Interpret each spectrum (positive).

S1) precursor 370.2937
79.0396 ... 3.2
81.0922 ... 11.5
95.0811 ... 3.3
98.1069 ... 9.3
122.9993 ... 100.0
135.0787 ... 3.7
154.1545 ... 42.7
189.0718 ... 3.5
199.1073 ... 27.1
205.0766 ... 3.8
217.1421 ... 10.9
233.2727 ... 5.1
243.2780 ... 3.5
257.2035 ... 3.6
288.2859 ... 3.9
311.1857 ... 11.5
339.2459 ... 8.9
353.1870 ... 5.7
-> Tentative composition C21H40NO4+. A better scan would help confirm this. Much of the strong signal is not assigned to this ion. Eluted at 12.3 min.

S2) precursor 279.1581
109.1007 ... 3.1
149.0230 ... 100.0 C8H5O3+
220.9703 ... 5.1
-> Ion C16H23O4+, likely [M+H]+ of C16H22O4; structure open. Eluted at 12.5 min.
Candidates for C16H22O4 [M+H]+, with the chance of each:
- Dibutyl phthalate, CCCCOC(=O)c1ccccc1C(=O)OCCCC (30%)
- Diisobutyl phthalate, CC(C)COC(=O)c1ccccc1C(=O)OCC(C)C (11%)
- MEHP, CCCCC(CC)COC(=O)c1ccccc1C(=O)O (8%)
- Octyl hydrogen phthalate, CCCCCCCCOC(=O)c1ccccc1C(=O)O (5%)
- other (46%)

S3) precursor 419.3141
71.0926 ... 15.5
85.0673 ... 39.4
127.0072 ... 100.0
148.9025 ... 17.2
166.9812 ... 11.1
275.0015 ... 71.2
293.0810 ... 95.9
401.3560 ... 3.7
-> Tentative composition C26H43O4+. A better scan would help confirm this. Much of the strong signal is not assigned to this ion. Eluted at 12.5 min.

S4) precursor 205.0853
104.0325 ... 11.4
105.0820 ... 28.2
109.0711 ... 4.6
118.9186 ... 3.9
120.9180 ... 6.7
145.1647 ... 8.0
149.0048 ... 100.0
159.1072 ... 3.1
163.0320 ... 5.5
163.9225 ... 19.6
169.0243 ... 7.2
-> Tentative composition C12H13O3+. A better scan would help confirm this. Much of the strong signal is not assigned to this ion. Eluted at 12.7 min.

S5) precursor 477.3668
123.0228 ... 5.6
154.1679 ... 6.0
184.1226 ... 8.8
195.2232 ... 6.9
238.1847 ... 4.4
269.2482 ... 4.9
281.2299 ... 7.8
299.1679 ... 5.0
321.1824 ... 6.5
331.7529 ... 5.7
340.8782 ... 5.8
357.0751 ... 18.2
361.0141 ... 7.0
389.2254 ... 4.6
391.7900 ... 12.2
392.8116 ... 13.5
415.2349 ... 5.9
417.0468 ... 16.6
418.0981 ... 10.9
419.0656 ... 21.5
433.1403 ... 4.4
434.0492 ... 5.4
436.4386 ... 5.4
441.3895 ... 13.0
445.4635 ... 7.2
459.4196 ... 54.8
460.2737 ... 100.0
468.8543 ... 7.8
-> Tentative composition C28H49N2O4+. A better scan would help confirm this. Much of the strong signal is not assigned to this ion. Eluted at 12.8 min.

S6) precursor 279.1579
149.0230 ... 100.0 C8H5O3+
220.9708 ... 3.3
-> Ion C16H23O4+, likely [M+H]+ of C16H22O4; structure open. Likely class: Benzene and substituted derivatives. Eluted at 12.9 min.
Candidates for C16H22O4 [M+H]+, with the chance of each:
- Dibutyl phthalate, CCCCOC(=O)c1ccccc1C(=O)OCCCC (30%)
- Diisobutyl phthalate, CC(C)COC(=O)c1ccccc1C(=O)OCC(C)C (11%)
- MEHP, CCCCC(CC)COC(=O)c1ccccc1C(=O)O (8%)
- Octyl hydrogen phthalate, CCCCCCCCOC(=O)c1ccccc1C(=O)O (5%)
- other (46%)

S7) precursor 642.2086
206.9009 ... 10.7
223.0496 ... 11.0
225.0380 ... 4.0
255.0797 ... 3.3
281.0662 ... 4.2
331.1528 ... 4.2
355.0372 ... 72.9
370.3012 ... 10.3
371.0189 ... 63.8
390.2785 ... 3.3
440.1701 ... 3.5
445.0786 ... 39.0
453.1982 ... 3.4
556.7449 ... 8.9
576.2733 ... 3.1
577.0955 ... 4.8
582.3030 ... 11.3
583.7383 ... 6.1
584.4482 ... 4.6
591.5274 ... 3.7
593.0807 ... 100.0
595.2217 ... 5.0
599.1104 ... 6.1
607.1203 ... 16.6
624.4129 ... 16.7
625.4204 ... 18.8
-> Likely siloxane background ion. A better scan would help confirm this. Eluted at 13.0 min.

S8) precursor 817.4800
282.9825 ... 100.0 C5H9NaO10P+
535.3913 ... 26.0 C32H56O4P+
542.4099 ... 3.2
557.4253 ... 27.2
575.3572 ... 4.8
697.5302 ... 4.1
799.5565 ... 3.5
800.5502 ... 8.4
-> Ion C40H75NaO13P+, likely [M+Na]+ of C40H75O13P; structure open. A better scan would help confirm this. Eluted at 13.6 min.

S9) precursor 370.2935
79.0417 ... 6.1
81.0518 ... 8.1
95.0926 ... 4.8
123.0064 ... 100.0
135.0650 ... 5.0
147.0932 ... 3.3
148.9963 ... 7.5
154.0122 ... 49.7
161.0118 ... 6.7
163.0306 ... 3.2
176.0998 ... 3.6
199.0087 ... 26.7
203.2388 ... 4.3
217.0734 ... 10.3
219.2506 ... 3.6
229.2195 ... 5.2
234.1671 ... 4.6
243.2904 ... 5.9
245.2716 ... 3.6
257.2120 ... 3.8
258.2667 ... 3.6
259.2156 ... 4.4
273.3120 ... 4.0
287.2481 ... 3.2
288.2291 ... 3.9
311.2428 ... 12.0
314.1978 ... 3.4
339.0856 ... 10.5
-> Tentative composition C21H40NO4+. A better scan would help confirm this. Eluted at 13.7 min.

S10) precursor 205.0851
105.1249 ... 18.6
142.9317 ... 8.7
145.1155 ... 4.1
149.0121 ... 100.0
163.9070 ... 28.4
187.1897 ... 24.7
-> The ion is C12H13O3+. A better scan would help confirm this. Much of the strong signal is not assigned to this ion. Eluted at 13.8 min.

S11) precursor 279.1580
149.0230 ... 100.0 C8H5O3+
220.9690 ... 3.4
-> Ion C16H23O4+, likely [M+H]+ of C16H22O4; structure open. Eluted at 13.9 min.
Candidates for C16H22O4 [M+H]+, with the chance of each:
- Dibutyl phthalate, CCCCOC(=O)c1ccccc1C(=O)OCCCC (30%)
- Diisobutyl phthalate, CC(C)COC(=O)c1ccccc1C(=O)OCC(C)C (11%)
- MEHP, CCCCC(CC)COC(=O)c1ccccc1C(=O)O (7%)
- Octyl hydrogen phthalate, CCCCCCCCOC(=O)c1ccccc1C(=O)O (5%)
- other (47%)

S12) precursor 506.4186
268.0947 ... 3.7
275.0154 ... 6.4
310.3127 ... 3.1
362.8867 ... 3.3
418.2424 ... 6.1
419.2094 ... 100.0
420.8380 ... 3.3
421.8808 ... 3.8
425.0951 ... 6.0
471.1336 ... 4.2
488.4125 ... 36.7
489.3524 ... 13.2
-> Tentative composition C31H56NO4+. Much of the strong signal is not assigned to this ion. Eluted at 14.0 min.

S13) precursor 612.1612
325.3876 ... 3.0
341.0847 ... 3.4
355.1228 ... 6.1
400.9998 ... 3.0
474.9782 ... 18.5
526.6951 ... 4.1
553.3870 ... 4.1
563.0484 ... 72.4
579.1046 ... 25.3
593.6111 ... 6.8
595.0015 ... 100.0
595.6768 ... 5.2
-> Likely siloxane background ion. A better scan would help confirm this. Eluted at 14.0 min.

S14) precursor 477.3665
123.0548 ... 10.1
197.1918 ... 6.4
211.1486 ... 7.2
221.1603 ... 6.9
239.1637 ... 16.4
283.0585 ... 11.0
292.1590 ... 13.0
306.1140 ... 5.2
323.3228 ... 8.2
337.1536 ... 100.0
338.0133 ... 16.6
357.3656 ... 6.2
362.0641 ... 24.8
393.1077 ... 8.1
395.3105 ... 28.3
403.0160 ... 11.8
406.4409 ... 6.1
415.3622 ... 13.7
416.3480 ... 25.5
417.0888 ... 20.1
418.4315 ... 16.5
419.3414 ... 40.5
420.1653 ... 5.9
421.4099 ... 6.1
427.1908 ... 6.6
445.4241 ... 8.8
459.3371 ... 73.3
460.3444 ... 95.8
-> Tentative composition C28H49N2O4+. Eluted at 14.0 min.

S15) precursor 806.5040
152.0065 ... 5.9 C3H3N3NaO3+
219.1740 ... 4.6 C15H23O+
241.1559 ... 4.3 C15H22NaO+
370.1733 ... 22.5 C18H25N3NaO4+
588.3403 ... 16.2
806.5062 ... 100.0 precursor
-> Tentatively CC(C)Cc1cc(Cn2c(=O)n(Cc3cc(CC(C)C)c(O)c(C(C)(C)C)c3)c(=O)n(Cc3cc(CC(C)C)c(O)c(C(C)(C)C)c3)c2=O)cc(C(C)(C)C)c1O or a related isomer (C48H69N3O6, [M+Na]+). Eluted at 14.1 min.
Candidates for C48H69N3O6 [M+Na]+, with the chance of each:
- Irganox 3114, CC(C)(C)c1cc(Cn2c(=O)n(Cc3cc(C(C)(C)C)c(O)c(C(C)(C)C)c3)c(=O)n(Cc3cc(C(C)(C)C)c(O)c(C(C)(C)C)c3)c2=O)cc(C(C)(C)C)c1O (30%)
- CC(C)Cc1cc(Cn2c(=O)n(Cc3cc(CC(C)C)c(O)c(C(C)(C)C)c3)c(=O)n(Cc3cc(CC(C)C)c(O)c(C(C)(C)C)c3)c2=O)cc(C(C)(C)C)c1O (3%)
- other (67%)

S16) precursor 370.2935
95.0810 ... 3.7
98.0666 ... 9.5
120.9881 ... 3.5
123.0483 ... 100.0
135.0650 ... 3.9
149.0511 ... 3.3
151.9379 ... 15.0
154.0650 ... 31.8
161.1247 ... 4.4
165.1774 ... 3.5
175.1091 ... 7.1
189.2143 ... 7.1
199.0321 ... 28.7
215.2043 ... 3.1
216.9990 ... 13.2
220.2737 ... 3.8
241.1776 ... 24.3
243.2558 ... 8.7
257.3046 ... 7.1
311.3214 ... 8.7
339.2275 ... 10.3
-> Tentative composition C21H40NO4+. Eluted at 14.1 min.

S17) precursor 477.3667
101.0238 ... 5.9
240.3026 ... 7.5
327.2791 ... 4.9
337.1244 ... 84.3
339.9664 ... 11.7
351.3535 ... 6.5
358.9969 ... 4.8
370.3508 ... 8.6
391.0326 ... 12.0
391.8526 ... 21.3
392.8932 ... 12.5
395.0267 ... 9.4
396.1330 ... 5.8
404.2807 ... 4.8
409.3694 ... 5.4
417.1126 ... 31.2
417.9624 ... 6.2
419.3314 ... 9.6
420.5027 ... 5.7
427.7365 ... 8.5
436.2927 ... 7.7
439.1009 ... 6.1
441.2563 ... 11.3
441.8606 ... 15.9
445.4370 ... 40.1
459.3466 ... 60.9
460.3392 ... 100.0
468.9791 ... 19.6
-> Tentative composition C28H49N2O4+. Much of the strong signal is not assigned to this ion. Eluted at 14.4 min.

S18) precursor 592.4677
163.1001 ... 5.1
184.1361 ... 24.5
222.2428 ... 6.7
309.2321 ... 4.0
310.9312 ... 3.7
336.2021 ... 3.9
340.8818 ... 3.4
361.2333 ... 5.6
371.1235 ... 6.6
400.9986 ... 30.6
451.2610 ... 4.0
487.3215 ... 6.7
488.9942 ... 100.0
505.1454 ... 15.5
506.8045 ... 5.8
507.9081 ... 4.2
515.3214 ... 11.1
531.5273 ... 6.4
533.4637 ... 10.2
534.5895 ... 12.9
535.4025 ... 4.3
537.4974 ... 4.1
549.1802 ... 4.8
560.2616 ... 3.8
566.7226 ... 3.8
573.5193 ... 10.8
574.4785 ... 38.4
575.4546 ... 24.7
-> The ion is C32H67NO6P+. A better scan would help confirm this. Much of the strong signal is not assigned to this ion. Eluted at 14.4 min.

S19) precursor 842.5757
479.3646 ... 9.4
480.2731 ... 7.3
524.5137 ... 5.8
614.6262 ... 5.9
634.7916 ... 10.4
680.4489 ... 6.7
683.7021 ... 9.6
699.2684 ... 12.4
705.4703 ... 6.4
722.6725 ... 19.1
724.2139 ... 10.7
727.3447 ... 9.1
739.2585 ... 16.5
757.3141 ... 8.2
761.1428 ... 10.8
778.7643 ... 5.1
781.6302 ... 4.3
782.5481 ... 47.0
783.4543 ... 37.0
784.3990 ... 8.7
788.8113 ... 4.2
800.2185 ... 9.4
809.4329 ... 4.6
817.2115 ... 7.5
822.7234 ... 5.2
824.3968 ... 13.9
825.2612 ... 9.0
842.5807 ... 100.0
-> Tentative composition C50H76N5O6+. This ion alone may not settle the call. Eluted at 14.4 min.

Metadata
Mass spectrometer: LTQ Velos ETD
Preparation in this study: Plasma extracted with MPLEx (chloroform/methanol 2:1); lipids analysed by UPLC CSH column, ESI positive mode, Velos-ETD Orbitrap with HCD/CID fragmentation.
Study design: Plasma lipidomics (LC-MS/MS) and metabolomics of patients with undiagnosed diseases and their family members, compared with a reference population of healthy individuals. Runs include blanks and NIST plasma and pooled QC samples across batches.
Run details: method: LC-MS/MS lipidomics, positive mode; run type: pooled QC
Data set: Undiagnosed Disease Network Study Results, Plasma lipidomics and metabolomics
